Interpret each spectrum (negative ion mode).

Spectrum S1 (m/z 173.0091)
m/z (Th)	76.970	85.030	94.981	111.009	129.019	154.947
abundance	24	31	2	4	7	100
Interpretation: Likely Aconitic acid, O=C(O)C=C(CC(=O)O)C(=O)O (C6H6O6, [M-H]-). Much of the strong signal is not assigned to this ion. The spectrum may be mixed. RT = 7.8 min CE 77.

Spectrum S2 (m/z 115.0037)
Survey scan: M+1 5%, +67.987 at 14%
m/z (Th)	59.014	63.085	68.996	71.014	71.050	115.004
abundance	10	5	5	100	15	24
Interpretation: [M-H]- of C4H4O4; a weak lead is Fumaric acid, O=C(O)C=CC(=O)O or something close to it. RT = 7.8 min CE 77.
Fragment ions: 59.014 C2H3O2- loss of C2O2 | 71.014 C3H3O2- loss of CO2 | 115.004 C4H3O4- precursor
Structure candidates for C4H4O4 [M-H]-, most likely first: Fumaric acid, O=C(O)C=CC(=O)O, p=33% | none of these, p=67%

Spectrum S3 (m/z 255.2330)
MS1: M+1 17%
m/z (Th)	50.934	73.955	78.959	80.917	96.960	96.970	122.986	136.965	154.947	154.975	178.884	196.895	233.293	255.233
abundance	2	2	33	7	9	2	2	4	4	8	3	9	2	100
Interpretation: Likely formula C16H32O2 ([M-H]-, ion C16H31O2-). RT = 7.8 min CE 77.

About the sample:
Organism: Mus musculus
Instrument: Thermo orbitrap exploris 240
Study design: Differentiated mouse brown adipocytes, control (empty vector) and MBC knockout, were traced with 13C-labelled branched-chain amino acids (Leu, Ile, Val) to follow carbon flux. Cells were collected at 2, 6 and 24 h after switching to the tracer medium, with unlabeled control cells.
Run details: time: 24 h; treatment: 13C-labelled BCAA (Leu, Ile, Val) tracer; material: differentiated brown adipocytes; genotype: control (empty vector); chromatography: HILIC; ACQUITY UPLC BEH Amide (100 × 2.1mm, 1.7um)
Title: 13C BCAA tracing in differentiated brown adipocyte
